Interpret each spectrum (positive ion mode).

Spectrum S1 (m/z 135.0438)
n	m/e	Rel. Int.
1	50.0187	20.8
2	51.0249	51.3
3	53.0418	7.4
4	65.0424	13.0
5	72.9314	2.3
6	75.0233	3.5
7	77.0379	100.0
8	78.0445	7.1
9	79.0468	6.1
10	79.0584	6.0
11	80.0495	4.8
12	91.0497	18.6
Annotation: Tentative composition C8H7O2+. The call may need more than this one scan. RT = 5.1 min

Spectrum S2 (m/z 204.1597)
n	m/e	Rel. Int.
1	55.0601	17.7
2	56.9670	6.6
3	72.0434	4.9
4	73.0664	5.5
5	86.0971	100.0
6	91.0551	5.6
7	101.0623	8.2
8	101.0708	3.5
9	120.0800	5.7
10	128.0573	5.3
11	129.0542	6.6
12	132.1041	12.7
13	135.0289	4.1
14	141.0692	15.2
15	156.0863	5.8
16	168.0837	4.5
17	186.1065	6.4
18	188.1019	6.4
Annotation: Likely formula C10H21NO3 ([M+H]+, ion C10H22NO3+). Likely class: Carboxylic acids and derivatives. A better scan would help confirm this. RT = 5.1 min.
Peaks:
120.0800 = C8H10N+ loss of C2H12O3
91.0551 = C7H7+
86.0971 = C5H12N+
72.0434 = C3H6NO+

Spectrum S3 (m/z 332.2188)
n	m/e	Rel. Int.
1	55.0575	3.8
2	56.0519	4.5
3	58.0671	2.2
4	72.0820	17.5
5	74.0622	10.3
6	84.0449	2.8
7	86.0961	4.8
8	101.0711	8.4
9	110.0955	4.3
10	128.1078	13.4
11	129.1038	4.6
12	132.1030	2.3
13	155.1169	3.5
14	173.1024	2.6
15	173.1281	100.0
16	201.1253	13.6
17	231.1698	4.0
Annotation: Likely formula C15H29N3O5 ([M+H]+, ion C15H30N3O5+). RT = 5.1 min.
Structure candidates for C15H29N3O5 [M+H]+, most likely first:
Thr-Val-Leu, CC(C)CC(NC(=O)C(NC(=O)C(N)C(C)O)C(C)C)C(=O)O (21%)
Thr-Val-Ile, CCC(C)C(NC(=O)C(NC(=O)C(N)C(C)O)C(C)C)C(=O)O (9%)
not listed (70%)
Peaks:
201.1253 = C12H15N3+•
173.1281 = C8H17N2O2+
128.1078 = C7H14NO+
110.0955 = C7H12N+
101.0711 = C4H9N2O+
86.0961 = C5H12N+
72.0820 = C4H10N+

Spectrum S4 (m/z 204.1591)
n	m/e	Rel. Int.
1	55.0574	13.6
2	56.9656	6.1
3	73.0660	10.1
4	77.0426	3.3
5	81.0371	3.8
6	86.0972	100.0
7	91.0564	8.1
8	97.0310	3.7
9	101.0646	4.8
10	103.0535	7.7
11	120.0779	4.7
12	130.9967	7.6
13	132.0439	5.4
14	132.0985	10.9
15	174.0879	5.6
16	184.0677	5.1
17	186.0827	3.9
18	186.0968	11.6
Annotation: Likely formula C10H21NO3 ([M+H]+, ion C10H22NO3+). Likely class: Carboxylic acids and derivatives. A better scan would help confirm this. RT = 5.1 min.
Peaks:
103.0535 = C8H7+
86.0972 = C5H12N+
73.0660 = C4H9O+

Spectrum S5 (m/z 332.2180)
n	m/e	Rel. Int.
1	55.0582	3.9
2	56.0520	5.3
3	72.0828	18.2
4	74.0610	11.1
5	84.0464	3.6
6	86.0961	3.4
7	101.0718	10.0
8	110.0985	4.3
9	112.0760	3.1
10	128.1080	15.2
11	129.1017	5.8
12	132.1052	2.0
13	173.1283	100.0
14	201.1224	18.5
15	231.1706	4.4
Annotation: Likely formula C15H29N3O5 ([M+H]+, ion C15H30N3O5+). Likely class: Carboxylic acids and derivatives. RT = 5.1 min.
Structure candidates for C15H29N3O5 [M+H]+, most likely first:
Thr-Val-Leu, CC(C)CC(NC(=O)C(NC(=O)C(N)C(C)O)C(C)C)C(=O)O (21%)
Thr-Val-Ile, CCC(C)C(NC(=O)C(NC(=O)C(N)C(C)O)C(C)C)C(=O)O (9%)
not listed (70%)
Peaks:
231.1706 = C11H23N2O3+
201.1224 = C9H17N2O3+
173.1283 = C8H17N2O2+
129.1017 = C6H13N2O+
128.1080 = C7H14NO+
101.0718 = C4H9N2O+
74.0610 = C3H8NO+

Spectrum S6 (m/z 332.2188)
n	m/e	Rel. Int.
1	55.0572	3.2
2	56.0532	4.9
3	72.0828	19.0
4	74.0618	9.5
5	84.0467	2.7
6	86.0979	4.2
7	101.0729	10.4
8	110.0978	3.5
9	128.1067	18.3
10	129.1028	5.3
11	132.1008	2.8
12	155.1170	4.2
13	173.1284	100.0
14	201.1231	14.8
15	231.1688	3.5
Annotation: Likely formula C15H29N3O5 ([M+H]+, ion C15H30N3O5+). A better scan would help confirm this. RT = 5.1 min.
Structure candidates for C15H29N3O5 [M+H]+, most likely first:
Thr-Val-Leu, CC(C)CC(NC(=O)C(NC(=O)C(N)C(C)O)C(C)C)C(=O)O (18%)
Thr-Val-Ile, CCC(C)C(NC(=O)C(NC(=O)C(N)C(C)O)C(C)C)C(=O)O (13%)
not listed (69%)
Peaks:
201.1231 = C9H17N2O3+
173.1284 = C8H17N2O2+
155.1170 = C8H15N2O+
129.1028 = C6H13N2O+
128.1067 = C7H14NO+

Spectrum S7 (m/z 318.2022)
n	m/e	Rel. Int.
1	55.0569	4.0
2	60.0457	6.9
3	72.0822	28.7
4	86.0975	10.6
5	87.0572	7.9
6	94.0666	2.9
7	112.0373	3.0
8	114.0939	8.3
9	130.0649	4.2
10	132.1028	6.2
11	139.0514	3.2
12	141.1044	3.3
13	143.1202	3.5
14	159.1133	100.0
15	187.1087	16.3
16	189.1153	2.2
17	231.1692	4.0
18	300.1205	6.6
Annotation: Low-mass fragments fit 132.1028 C6H14NO2+, 86.0975 C5H12N+. Ranked ion formulas (unconfirmed): C14H28N3O5+ 0.10. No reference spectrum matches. RT = 5.1 min

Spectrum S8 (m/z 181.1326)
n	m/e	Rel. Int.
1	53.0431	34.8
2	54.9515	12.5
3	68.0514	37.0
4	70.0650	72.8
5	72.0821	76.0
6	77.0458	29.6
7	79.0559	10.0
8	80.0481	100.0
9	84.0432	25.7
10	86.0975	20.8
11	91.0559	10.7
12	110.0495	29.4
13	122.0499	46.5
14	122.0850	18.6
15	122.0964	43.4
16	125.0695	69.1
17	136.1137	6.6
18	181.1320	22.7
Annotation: Mass differences fit C4H8 to 125.0695. Low-mass fragments fit 122.0964 C8H12N+, 86.0975 C5H12N+, 70.0650 C4H8N+. Commonly read as 86.0975 (leucine or isoleucine immonium), 70.0650 (proline immonium), though other structures fit. Formula: undetermined. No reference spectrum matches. RT = 5.2 min

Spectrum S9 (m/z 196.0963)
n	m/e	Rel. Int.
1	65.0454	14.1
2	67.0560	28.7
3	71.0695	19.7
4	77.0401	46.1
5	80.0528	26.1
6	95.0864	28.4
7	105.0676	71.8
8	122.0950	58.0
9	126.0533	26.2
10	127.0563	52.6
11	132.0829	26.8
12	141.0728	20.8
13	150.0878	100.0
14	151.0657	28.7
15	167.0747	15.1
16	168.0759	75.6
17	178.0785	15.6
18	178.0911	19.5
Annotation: Ion formula C10H14NO3+; adduct and structure open. RT = 5.2 min

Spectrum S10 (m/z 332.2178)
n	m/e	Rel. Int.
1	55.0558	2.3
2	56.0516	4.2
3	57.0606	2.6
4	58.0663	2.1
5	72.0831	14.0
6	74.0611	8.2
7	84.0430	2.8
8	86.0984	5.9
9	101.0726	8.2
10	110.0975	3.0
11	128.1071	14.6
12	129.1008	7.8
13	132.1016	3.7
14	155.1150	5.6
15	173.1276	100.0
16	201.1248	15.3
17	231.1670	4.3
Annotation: Likely formula C15H29N3O5 ([M+H]+, ion C15H30N3O5+). RT = 5.2 min.
Structure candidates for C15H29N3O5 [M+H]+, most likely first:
Thr-Val-Leu, CC(C)CC(NC(=O)C(NC(=O)C(N)C(C)O)C(C)C)C(=O)O (20%)
Thr-Val-Ile, CCC(C)C(NC(=O)C(NC(=O)C(N)C(C)O)C(C)C)C(=O)O (14%)
not listed (66%)
Peaks:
201.1248 = C9H17N2O3+
173.1276 = C8H17N2O2+
128.1071 = C7H14NO+
74.0611 = C3H8NO+

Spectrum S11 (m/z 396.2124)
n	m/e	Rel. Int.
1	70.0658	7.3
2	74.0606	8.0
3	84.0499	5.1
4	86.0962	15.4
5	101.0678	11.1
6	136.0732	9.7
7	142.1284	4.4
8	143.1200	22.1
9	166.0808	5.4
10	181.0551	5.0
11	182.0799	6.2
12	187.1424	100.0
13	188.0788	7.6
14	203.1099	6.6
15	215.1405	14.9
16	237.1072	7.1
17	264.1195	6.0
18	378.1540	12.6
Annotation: Low-mass fragments fit 86.0962 C5H12N+, 74.0606 C3H8NO+, 70.0658 C4H8N+. Commonly read as 86.0962 (leucine or isoleucine immonium), though other structures fit. Formula: undetermined. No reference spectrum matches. RT = 5.2 min

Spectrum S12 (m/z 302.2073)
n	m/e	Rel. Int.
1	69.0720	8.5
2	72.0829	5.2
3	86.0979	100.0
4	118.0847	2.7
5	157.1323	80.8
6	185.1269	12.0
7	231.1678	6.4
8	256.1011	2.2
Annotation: Tentative composition C14H28N3O4+. The call may need more than this one scan. RT = 5.2 min

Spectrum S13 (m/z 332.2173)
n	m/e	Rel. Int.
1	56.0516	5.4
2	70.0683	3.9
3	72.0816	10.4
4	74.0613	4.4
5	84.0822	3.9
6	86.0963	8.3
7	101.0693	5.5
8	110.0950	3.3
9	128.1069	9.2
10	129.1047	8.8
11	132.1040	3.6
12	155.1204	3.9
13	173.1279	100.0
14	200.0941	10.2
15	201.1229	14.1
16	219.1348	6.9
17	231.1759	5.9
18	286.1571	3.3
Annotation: Likely formula C15H29N3O5 ([M+H]+, ion C15H30N3O5+). RT = 5.2 min.
Structure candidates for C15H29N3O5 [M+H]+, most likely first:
Thr-Val-Leu, CC(C)CC(NC(=O)C(NC(=O)C(N)C(C)O)C(C)C)C(=O)O (20%)
Thr-Val-Ile, CCC(C)C(NC(=O)C(NC(=O)C(N)C(C)O)C(C)C)C(=O)O (14%)
not listed (66%)
Peaks:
219.1348 = C9H19N2O4+
201.1229 = C9H17N2O3+
200.0941 = C12H12N2O+•
173.1279 = C8H17N2O2+
128.1069 = C7H14NO+
86.0963 = C5H12N+
72.0816 = C4H10N+

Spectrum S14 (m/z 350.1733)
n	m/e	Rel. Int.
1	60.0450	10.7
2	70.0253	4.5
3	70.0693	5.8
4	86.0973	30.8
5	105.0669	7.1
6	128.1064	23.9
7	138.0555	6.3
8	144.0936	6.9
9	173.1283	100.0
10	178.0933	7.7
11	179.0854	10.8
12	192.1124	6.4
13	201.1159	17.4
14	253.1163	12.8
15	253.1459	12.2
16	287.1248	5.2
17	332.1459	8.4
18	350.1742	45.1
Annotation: Tentative composition C14H28N3O5S+. RT = 5.2 min.
Structure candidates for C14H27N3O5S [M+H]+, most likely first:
Ser-Ile-Met, CCC(C)C(NC(=O)C(N)CO)C(=O)NC(CCSC)C(=O)O (20%)
Leu-Ser-Met, CSCCC(NC(=O)C(CO)NC(=O)C(N)CC(C)C)C(=O)O (9%)
Ser-Leu-Met, CSCCC(NC(=O)C(CC(C)C)NC(=O)C(N)CO)C(=O)O (5%)
CCOC(=O)C(CS)NC(=O)C(NC(=O)C(N)CO)C(C)CC (in silico) (3%)
not listed (63%)
Peaks:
350.1742 = C14H28N3O5S+ precursor
201.1159 = C13H15NO+•
192.1124 = C10H14N3O+
173.1283 = C8H17N2O2+
138.0555 = C7H8NO2+
128.1064 = C7H14NO+
105.0669 = C3H9N2O2+
86.0973 = C5H12N+
60.0450 = C2H6NO+

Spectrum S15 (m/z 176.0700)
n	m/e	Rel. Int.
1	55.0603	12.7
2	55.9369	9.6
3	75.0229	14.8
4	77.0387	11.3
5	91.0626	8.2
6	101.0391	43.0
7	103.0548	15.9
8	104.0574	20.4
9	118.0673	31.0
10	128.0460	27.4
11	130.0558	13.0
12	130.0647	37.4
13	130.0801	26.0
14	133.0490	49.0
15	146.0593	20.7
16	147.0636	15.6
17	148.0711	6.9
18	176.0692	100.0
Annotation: Mass differences fit CH2O to 146.0593, CH2O2 to 130.0647, C2H5NO2 to 101.0391. Low-mass fragments fit 130.0647 C9H8N+, 103.0548 C8H7+, 101.0391 C8H5+, 77.0387 C6H5+. Commonly read as 130.0647 (indole methylene), though other structures fit. Formula: undetermined. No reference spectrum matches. RT = 5.2 min

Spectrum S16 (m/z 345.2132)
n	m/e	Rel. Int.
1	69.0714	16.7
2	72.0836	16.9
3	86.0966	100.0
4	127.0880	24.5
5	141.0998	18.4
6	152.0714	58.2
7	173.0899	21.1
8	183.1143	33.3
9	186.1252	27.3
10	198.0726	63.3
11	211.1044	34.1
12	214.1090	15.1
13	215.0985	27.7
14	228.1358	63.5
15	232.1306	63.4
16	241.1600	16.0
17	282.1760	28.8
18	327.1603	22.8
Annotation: Low-mass fragments fit 152.0714 C8H10NO2+, 86.0966 C5H12N+. Commonly read as 86.0966 (leucine or isoleucine immonium), though other structures fit. Formula: undetermined. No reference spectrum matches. RT = 5.3 min

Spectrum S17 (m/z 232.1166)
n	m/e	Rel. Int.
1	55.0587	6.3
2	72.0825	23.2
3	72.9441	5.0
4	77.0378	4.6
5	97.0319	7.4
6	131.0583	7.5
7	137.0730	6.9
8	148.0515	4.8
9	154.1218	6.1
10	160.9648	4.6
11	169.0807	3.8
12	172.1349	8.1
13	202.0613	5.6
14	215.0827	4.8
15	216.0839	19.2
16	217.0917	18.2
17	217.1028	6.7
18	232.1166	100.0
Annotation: Tentative composition C13H15N2O2+. What was isolated is the M+1 isotope of that ion. RT = 5.3 min

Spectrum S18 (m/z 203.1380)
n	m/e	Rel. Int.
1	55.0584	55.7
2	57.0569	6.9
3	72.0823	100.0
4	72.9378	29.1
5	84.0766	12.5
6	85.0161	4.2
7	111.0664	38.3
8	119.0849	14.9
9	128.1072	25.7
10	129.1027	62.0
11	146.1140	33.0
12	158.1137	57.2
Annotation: Likely formula C9H18N2O3 ([M+H]+, ion C9H19N2O3+). Much of the strong signal is not assigned to this ion. RT = 5.3 min

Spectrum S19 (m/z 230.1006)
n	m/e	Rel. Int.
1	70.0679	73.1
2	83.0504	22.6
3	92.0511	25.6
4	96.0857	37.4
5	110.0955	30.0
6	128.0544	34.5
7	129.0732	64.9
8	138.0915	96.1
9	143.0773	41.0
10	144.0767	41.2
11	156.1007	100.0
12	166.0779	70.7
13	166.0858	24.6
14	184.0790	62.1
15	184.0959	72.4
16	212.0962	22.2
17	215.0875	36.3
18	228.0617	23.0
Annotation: Tentative composition C10H16NO5+. A better scan would help confirm this. RT = 5.4 min

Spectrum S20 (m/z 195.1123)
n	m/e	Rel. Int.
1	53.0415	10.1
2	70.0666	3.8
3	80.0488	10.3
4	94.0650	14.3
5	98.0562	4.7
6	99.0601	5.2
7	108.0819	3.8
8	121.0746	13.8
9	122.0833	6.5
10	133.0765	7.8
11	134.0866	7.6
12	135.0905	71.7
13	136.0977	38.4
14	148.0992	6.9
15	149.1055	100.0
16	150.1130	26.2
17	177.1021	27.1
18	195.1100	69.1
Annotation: Mass differences fit H2O to 177.1021, C2H4O2 to 135.0905. Low-mass fragments fit 150.1130 C6H16NO3+, 136.0977 C5H14NO3+, 94.0650 C6H8N+. Formula: undetermined. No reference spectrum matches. RT = 5.4 min

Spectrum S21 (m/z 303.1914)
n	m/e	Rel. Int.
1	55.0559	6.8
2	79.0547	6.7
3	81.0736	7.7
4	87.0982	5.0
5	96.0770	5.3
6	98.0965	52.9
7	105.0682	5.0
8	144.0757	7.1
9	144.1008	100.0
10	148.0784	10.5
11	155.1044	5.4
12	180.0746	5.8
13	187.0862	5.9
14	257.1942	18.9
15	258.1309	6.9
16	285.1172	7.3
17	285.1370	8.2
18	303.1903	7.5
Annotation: Likely formula C14H26N2O5 ([M+H]+, ion C14H27N2O5+). RT = 5.4 min

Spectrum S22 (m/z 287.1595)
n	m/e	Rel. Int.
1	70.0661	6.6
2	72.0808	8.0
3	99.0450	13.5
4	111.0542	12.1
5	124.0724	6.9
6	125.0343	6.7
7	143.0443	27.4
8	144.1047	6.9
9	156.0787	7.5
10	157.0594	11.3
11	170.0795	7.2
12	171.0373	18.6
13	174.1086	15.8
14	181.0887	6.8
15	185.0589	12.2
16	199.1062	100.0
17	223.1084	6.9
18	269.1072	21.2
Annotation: Tentative composition C13H23N2O5+. The call may need more than this one scan. RT = 5.4 min

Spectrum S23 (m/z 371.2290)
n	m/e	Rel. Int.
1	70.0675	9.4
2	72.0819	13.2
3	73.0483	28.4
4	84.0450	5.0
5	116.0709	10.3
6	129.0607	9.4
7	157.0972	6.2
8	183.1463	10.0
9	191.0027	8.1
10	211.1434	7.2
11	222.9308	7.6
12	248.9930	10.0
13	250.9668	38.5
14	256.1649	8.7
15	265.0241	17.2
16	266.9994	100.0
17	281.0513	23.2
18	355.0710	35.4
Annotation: Low-mass fragments fit 116.0709 C5H10NO2+, 72.0819 C4H10N+. Formula: undetermined. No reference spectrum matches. RT = 5.5 min

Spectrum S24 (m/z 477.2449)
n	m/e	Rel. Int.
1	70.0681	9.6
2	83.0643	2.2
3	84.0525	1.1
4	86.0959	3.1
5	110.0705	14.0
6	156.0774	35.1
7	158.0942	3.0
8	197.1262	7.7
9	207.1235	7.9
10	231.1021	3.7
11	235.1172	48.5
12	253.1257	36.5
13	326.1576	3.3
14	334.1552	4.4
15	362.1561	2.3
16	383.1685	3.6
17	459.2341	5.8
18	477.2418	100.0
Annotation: Mass differences fit H2O to 459.2341. Low-mass fragments fit 86.0959 C5H12N+. Formula: undetermined. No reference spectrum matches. RT = 5.5 min

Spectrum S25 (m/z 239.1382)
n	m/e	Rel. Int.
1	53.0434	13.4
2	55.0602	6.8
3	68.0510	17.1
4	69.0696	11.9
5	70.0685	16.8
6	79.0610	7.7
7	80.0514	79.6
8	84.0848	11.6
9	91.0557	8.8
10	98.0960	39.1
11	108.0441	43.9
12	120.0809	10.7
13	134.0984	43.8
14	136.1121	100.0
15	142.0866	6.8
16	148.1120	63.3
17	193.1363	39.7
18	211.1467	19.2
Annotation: Low-mass fragments fit 148.1120 C10H14N+, 136.1121 C9H14N+, 120.0809 C8H10N+, 98.0960 C6H12N+, 69.0696 C5H9+. Formula: undetermined. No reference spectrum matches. RT = 5.5 min

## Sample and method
Source given for the study: vinegar
MS platform: Agilent 5977B,  TripleTOF5600
Material: commercial vinegar
Title: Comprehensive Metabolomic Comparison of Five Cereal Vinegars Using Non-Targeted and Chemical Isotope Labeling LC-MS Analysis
